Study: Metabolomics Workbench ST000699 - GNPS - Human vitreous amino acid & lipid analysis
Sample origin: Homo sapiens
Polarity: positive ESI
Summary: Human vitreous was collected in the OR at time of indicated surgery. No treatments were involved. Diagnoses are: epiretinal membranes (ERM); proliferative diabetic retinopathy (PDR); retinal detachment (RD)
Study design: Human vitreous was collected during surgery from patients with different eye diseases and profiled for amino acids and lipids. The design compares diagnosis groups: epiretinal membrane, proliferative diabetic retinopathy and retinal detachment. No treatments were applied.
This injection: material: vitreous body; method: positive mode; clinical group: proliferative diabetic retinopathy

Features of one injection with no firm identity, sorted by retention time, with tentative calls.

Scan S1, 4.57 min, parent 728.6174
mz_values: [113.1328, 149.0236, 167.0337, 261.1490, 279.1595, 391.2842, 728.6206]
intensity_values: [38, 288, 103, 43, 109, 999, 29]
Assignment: Formula candidates: C46H82NO5+ (score 0.85, explains 96%). The first would be C46H78O5 as [M+NH4]+. If C46H82NO5+: peaks explained: 391.2842 C24H39O4+, 279.1595 C16H23O4+, 261.1490 C16H21O3+, 167.0337 C8H7O4+, 149.0236 C8H5O3+.

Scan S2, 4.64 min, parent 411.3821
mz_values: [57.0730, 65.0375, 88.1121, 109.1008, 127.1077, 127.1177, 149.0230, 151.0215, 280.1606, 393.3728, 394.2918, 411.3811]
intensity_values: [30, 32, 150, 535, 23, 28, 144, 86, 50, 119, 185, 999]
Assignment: Precursor loses H2O to 393.3728. Fragments with one fitting formula: 109.1008 C8H13+, 88.1121 C5H14N+.

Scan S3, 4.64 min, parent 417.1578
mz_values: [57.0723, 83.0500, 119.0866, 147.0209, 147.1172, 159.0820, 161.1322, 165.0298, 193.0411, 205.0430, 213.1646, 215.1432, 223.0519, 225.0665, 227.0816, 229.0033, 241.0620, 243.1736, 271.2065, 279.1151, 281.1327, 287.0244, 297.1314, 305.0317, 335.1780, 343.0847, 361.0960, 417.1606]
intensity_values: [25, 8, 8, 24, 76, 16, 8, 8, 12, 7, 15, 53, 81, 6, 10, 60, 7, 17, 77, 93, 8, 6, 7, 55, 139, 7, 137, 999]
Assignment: Ion formula probably C19H31O6P2+. Confidence 0.59.
Assigned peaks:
417.1606 = C19H31O6P2+ precursor
361.0960 = C15H23O6P2+ (loss of C4H8)
335.1780 = C19H28O3P+ (loss of H3O3P)
287.0244 = C11H13O5P2+ (loss of C8H18O)
279.1151 = C15H20O3P+ (loss of C4H11O3P)
243.1736 = C17H23O+ (loss of C2H8O5P2)
229.0033 = C5H11O6P2+ (loss of C14H20)
223.0519 = C11H12O3P+ (loss of C8H19O3P)
215.1432 = C15H19O+
213.1646 = C16H21+
161.1322 = C12H17+
147.1172 = C11H15+
147.0209 = C5H8O3P+
119.0866 = C9H11+
83.0500 = C5H7O+

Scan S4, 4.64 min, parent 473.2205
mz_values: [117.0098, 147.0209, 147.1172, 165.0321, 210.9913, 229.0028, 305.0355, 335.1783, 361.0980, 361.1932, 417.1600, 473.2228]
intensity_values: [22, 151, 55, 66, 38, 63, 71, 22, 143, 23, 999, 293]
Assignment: Precursor loses C4H8 to 417.1600. Fragments with one fitting formula: 147.1172 C11H15+.

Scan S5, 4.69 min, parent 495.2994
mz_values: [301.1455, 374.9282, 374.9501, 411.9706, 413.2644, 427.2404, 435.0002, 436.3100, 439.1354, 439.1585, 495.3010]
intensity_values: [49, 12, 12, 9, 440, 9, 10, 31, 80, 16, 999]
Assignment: Ion formula probably C29H45NaO3P+. This ion alone may not settle the call.

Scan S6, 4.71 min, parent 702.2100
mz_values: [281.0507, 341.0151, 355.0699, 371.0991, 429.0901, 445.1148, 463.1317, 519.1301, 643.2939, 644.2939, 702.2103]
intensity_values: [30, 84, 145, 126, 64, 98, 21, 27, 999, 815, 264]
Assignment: Reads as siloxane background ion. This scan alone may not settle the call. Confidence 0.93.

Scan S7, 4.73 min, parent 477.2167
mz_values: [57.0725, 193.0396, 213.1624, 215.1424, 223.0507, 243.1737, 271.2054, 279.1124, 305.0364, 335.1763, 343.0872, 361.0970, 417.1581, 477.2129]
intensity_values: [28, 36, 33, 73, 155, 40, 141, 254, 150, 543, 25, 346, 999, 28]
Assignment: Formula candidates: C23H33N4O5S+ (score 0.09, explains 90%).

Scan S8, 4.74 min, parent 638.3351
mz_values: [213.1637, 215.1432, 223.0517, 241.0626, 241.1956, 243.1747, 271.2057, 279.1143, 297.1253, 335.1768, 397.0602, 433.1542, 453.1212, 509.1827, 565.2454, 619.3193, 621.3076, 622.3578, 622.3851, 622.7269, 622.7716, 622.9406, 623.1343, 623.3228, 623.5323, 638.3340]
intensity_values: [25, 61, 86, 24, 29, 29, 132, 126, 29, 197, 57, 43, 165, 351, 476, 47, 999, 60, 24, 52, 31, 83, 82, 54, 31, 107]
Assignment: Ion formula probably C33H54NO7P2+. This ion alone may not settle the call.

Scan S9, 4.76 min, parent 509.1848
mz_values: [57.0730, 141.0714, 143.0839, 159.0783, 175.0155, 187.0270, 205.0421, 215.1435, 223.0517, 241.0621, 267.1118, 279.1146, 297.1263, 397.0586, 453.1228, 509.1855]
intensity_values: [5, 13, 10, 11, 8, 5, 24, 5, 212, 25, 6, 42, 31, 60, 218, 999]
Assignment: Reads as metal adduct ion. Confidence 0.66.

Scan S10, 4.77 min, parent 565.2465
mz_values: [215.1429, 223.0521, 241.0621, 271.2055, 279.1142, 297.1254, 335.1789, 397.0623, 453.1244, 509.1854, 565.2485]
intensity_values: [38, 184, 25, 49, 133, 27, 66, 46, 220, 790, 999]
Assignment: Ion formula probably C29H43O7P2+. Confidence 0.58.
Assigned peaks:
565.2485 = C29H43O7P2+ precursor
509.1854 = C25H35O7P2+ (loss of C4H8)
453.1244 = C21H27O7P2+ (loss of C8H16)
397.0623 = C17H19O7P2+ (loss of C12H24)
271.2055 = C19H27O+
223.0521 = C11H12O3P+
215.1429 = C15H19O+

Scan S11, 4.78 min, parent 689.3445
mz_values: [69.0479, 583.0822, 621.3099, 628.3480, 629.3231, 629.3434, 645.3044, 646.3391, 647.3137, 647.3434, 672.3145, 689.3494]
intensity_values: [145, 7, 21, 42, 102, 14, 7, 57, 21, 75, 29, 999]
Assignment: Precursor loses HNCO to 646.3391, C2H4O2 to 629.3231.

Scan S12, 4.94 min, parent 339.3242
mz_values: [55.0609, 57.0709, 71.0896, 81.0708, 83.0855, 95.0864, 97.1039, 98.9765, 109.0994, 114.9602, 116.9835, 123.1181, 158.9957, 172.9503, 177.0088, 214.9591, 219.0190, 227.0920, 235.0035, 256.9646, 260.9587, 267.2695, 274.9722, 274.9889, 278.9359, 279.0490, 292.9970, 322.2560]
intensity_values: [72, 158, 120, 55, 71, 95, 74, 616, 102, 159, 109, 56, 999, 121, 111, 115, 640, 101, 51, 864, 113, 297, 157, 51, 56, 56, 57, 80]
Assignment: Fragments with one fitting formula: 95.0864 C7H11+, 83.0855 C6H11+, 81.0708 C6H9+.

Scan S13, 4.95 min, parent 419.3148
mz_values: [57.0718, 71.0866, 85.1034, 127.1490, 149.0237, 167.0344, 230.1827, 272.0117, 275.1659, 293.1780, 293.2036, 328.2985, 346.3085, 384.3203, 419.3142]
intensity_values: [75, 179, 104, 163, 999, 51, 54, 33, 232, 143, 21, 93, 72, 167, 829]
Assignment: Ion formula probably C26H43O4+. This spectrum alone may not be enough to confirm it. Confidence 0.59.
Assigned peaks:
419.3142 = C26H43O4+ precursor
275.1659 = C17H23O3+ (loss of C9H20O)
167.0344 = C8H7O4+
149.0237 = C8H5O3+
127.1490 = C9H19+
71.0866 = C5H11+

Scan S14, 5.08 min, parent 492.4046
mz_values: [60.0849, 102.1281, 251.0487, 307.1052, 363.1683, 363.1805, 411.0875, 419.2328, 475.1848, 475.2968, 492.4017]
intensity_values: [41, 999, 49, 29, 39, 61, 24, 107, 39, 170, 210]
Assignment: Formula candidates: C30H54NO4+ (score 0.31, explains 34%). Fragments with one fitting formula: 102.1281 C6H16N+.

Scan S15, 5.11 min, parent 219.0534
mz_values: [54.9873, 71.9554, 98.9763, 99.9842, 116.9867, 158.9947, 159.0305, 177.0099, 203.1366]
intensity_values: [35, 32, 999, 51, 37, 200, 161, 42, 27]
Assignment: Reads as metal adduct ion. Confidence 0.60.
